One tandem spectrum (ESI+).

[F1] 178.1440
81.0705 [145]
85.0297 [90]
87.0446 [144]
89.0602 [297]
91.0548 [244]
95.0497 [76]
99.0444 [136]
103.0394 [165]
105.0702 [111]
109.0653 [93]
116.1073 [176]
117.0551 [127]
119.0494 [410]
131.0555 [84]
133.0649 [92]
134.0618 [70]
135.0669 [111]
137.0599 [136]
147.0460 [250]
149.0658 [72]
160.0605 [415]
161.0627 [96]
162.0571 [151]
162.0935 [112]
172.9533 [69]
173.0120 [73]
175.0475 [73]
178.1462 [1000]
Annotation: Fragments with one fitting formula: 116.1073 C6H14NO+, 89.0602 C4H9O2+. It comes off at 0.5 min.

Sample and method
Source: Homo sapiens
Acquired on: Q Exactive
Preparation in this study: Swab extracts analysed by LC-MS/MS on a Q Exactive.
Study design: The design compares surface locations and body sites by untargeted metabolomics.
This injection: material: skin swab; area: right
Study: MS Human habitat Group 3
Repository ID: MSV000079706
